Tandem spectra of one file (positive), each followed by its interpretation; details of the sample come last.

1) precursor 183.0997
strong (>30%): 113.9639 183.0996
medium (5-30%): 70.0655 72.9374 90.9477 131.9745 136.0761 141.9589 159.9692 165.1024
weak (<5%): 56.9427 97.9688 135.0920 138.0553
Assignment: Reads as inorganic or metal-containing ion. Estimated probability 0.80. Retention time: 53 s.

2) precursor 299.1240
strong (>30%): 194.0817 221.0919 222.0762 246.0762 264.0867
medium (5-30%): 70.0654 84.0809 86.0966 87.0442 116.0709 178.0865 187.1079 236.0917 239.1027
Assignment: Ion formula probably C13H19N2O6+. Estimated probability 0.74. Retention time: 52 s.
Chance of each structure for C13H15NO6 [M+NH4]+: O=C(O)CCc1cc(O)c2n(c1=O)C(C(=O)O)CCC2 (16%); not listed (84%)
Fragment ions: 264.0867 C13H14NO5+ loss of H2O + NH3; 246.0762 C13H12NO4+ loss of 2 H2O + NH3; 239.1027 C11H15N2O4+ loss of C2H4O2; 236.0917 C12H14NO4+ loss of CH5NO2; 222.0762 C11H12NO4+ loss of C2H7NO2; 221.0919 C11H13N2O3+ loss of C2H6O3; 194.0817 C10H12NO3+ loss of C3H7NO3; 187.1079 C8H15N2O3+ loss of C5H4O3; 178.0865 C10H12NO2+ loss of C3H7NO4; 116.0709 C5H10NO2+ loss of C8H9NO4; 87.0442 C4H7O2+; 86.0966 C5H12N+; 84.0809 C5H10N+; 70.0654 C4H8N+

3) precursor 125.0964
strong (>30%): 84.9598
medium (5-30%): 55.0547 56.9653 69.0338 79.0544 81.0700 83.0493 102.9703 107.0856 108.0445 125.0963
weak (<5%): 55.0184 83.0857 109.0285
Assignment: Likely formula C8H12O ([M+H]+, ion C8H13O+). Some main peaks are unassigned, so the spectrum may be mixed. Retention time: 53 s.

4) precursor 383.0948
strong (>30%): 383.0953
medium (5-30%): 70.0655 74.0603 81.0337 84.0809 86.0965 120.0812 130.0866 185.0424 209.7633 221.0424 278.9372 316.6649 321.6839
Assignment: Neutral losses: C6H10O5 to 221.0424. Small ions: 130.0866 C6H12NO2+, 120.0812 C8H10N+, 86.0965 C5H12N+, 84.0809 C5H10N+, 81.0337 C5H5O+, 74.0603 C3H8NO+, 70.0655 C4H8N+. Possible markers: 120.0812 (phenylalanine immonium), 86.0965 (leucine or isoleucine immonium), 84.0809 (lysine or pipecolate immonium). Formula: undetermined. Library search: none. Retention time: 57 s.

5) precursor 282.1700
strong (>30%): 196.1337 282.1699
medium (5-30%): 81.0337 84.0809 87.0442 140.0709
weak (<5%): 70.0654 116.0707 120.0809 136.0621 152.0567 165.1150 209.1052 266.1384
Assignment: Ion formula probably C15H24NO4+. Estimated probability 0.76. Retention time: 54 s.
Fragment ions: 282.1699 precursor; 266.1384 C14H20NO4+ loss of CH4; 196.1337 C11H18NO2+ loss of C4H6O2; 165.1150 C10H15NO+•; 140.0709 C7H10NO2+ loss of C8H14O2; 120.0809 C8H10N+ loss of C7H14O4; 116.0707 C5H10NO2+ loss of C10H14O2; 87.0442 C4H7O2+ loss of C11H17NO2; 84.0809 C5H10N+ loss of C10H14O4; 81.0337 C5H5O+; 70.0654 C4H8N+

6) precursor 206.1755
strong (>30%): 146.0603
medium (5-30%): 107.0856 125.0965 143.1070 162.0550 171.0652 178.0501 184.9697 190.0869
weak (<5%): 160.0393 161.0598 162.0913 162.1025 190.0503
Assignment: The ion is C10H24NO3+. Some main peaks are unassigned, so the spectrum may be mixed. Retention time: 54 s.

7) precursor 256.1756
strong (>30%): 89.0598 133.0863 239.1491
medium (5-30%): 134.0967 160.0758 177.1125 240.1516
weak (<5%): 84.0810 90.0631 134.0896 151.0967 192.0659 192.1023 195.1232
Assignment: Likely pentaethylene glycol, OCCOCCOCCOCCOCCO (C10H22O6, [M+NH4]+). Estimated probability 0.89. Retention time: 57 s.
Chance of each structure for C10H22O6 [M+NH4]+: pentaethylene glycol, OCCOCCOCCOCCOCCO (89%); not listed (11%)
Fragment ions: 239.1491 C10H23O6+ loss of NH3; 177.1125 C8H17O4+ (*CCOCCOCCOCCO); 151.0967 C6H15O4+ (*OCCOCCOCCO); 133.0863 C6H13O3+ (*CCOCCOCCO); 89.0598 C4H9O2+ (*CCOCCO)

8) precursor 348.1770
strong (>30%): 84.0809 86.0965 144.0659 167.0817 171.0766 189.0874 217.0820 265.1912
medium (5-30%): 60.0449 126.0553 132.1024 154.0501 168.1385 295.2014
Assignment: Tentatively Ser-Glu-Ile, CCC(C)C(NC(=O)C(CCC(=O)O)NC(=O)C(N)CO)C(=O)O or a related isomer (C14H25N3O7, [M+H]+). Estimated probability 0.51. Retention time: 54 s.
Chance of each structure for C14H25N3O7 [M+H]+: Ser-Glu-Leu, CC(C)CC(NC(=O)C(CCC(=O)O)NC(=O)C(N)CO)C(=O)O (24%); Ser-Glu-Ile, CCC(C)C(NC(=O)C(CCC(=O)O)NC(=O)C(N)CO)C(=O)O (7%); not listed (69%)
Fragment ions: 217.0820 C8H13N2O5+ loss of C6H13NO2; 189.0874 C7H13N2O4+ loss of C7H13NO3; 171.0766 C7H11N2O3+ loss of C7H15NO4; 168.1385 C10H18NO+ loss of C4H8N2O6; 167.0817 C8H11N2O2+ loss of C6H15NO5; 154.0501 C7H8NO3+ loss of C7H18N2O4; 144.0659 C6H10NO3+; 132.1024 C6H14NO2+; 126.0553 C6H8NO2+; 86.0965 C5H12N+; 84.0809 C5H10N+; 60.0449 C2H6NO+

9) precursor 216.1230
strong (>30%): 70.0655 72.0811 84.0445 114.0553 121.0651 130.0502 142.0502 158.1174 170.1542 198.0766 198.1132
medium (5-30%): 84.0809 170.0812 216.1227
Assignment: Likely formula C10H17NO4 ([M+H]+, ion C10H18NO4+). Estimated probability 0.91. Retention time: 55 s.
Fragment ions: 216.1227 precursor; 198.1132 C10H16NO3+ loss of H2O; 170.0812 C8H12NO3+ loss of C2H6O; 158.1174 C8H16NO2+ loss of C2H2O2; 142.0502 C6H8NO3+ loss of C4H10O; 130.0502 C5H8NO3+ loss of C5H10O; 121.0651 C8H9O+ loss of C2H9NO3; 114.0553 C5H8NO2+ loss of C5H10O2; 84.0809 C5H10N+ loss of C5H8O4; 84.0445 C4H6NO+ loss of C6H12O3; 72.0811 C4H10N+ loss of C6H8O4; 70.0655 C4H8N+ loss of C6H10O4

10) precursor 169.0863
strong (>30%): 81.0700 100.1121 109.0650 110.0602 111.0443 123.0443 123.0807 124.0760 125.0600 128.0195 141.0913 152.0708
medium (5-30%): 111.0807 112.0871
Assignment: Neutral losses: CO to 141.0913, CH2O2 to 123.0807, C2H6O to 123.0443, C2H4O2 to 109.0650. Small ions: 141.0913 C8H13O2+, 125.0600 C7H9O2+, 124.0760 C7H10NO+, 123.0807 C8H11O+, 123.0443 C7H7O2+, 112.0871 C5H10N3+, 111.0807 C7H11O+, 111.0443 C6H7O2+, 110.0602 C6H8NO+, 109.0650 C7H9O+, 81.0700 C6H9+. Formula: undetermined. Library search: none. Retention time: 52 s.

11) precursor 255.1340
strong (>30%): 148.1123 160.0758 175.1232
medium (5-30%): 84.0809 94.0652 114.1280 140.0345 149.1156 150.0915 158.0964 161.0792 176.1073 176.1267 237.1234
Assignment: Tentatively pyrraline, NC(CCCCn1c(C=O)ccc1CO)C(=O)O or a related isomer (C12H18N2O4, [M+H]+). Estimated probability 0.57. Retention time: 51 s.
Chance of each structure for C12H18N2O4 [M+H]+: pyrraline, NC(CCCCn1c(C=O)ccc1CO)C(=O)O (31%); CCCCC(N)(C(=O)O)n1c(C=O)ccc1CO (12%); not listed (57%)
Fragment ions: 237.1234 C12H17N2O3+ loss of H2O; 176.1073 C11H14NO+ loss of CH5NO3; 175.1232 C11H15N2+ loss of CH4O4; 160.0758 C10H10NO+ loss of C2H9NO3; 158.0964 C11H12N+ loss of CH7NO4; 150.0915 C9H12NO+ loss of C3H7NO3; 148.1123 C10H14N+ loss of C2H5NO4; 140.0345 C6H6NO3+ loss of C6H13NO; 114.1280 C7H16N+ loss of C5H3NO4; 94.0652 C6H8N+ loss of C6H11NO4; 84.0809 C5H10N+ loss of C7H9NO4

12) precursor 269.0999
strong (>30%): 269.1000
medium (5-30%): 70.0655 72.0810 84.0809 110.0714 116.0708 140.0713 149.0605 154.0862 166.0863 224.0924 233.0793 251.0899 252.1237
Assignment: Neutral losses: H2O to 251.0899, 2 H2O to 233.0793. Small ions: 140.0713 C7H10NO2+, 116.0708 C5H10NO2+, 110.0714 C5H8N3+, 84.0809 C5H10N+, 72.0810 C4H10N+, 70.0655 C4H8N+. Possible markers: 110.0714 (histidine immonium), 84.0809 (lysine or pipecolate immonium), 70.0655 (proline immonium). Formula: undetermined. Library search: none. Retention time: 58 s.

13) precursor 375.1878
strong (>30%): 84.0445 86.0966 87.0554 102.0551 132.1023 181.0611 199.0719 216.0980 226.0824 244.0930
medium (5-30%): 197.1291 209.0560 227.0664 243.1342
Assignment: Tentatively Asn-Glu-Ile, CCC(C)C(NC(=O)C(CCC(=O)O)NC(=O)C(N)CC(N)=O)C(=O)O or a related isomer (C15H26N4O7, [M+H]+). Estimated probability 0.52. Retention time: 52 s.
Chance of each structure for C15H26N4O7 [M+H]+: Asn-Glu-Ile, CCC(C)C(NC(=O)C(CCC(=O)O)NC(=O)C(N)CC(N)=O)C(=O)O (34%); Asn-Glu-Leu, CC(C)CC(NC(=O)C(CCC(=O)O)NC(=O)C(N)CC(N)=O)C(=O)O (3%); not listed (63%)
Fragment ions: 244.0930 C9H14N3O5+ loss of C6H13NO2; 243.1342 C11H19N2O4+ loss of C4H8N2O3; 227.0664 C9H11N2O5+ loss of C6H16N2O2; 226.0824 C9H12N3O4+ loss of C6H15NO3; 216.0980 C8H14N3O4+ loss of C7H13NO3; 199.0719 C8H11N2O4+ loss of C7H16N2O3; 197.1291 C10H17N2O2+ loss of C5H10N2O5; 181.0611 C8H9N2O3+ loss of C7H18N2O4; 132.1023 C6H14NO2+; 102.0551 C4H8NO2+; 87.0554 C3H7N2O+; 86.0966 C5H12N+; 84.0445 C4H6NO+

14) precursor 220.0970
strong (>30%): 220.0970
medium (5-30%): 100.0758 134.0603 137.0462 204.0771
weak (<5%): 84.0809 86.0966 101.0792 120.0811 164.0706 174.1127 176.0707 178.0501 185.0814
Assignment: Ion formula probably C12H14NO3+. Estimated probability 0.84. Retention time: 56 s.
Fragment ions: 220.0970 precursor; 178.0501 C9H8NO3+ loss of C3H6; 176.0707 C10H10NO2+ loss of C2H4O; 164.0706 C9H10NO2+ loss of C3H4O; 134.0603 C8H8NO+ loss of C4H6O2; 120.0811 C8H10N+ loss of C4H4O3; 100.0758 C5H10NO+ loss of C7H4O2; 84.0809 C5H10N+ loss of C7H4O3

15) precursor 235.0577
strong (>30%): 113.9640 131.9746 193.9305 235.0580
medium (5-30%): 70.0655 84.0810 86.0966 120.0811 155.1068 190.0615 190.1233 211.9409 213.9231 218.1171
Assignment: Reads as inorganic or metal-containing ion. This scan alone may not settle the call. Estimated probability 0.78. Retention time: 56 s.
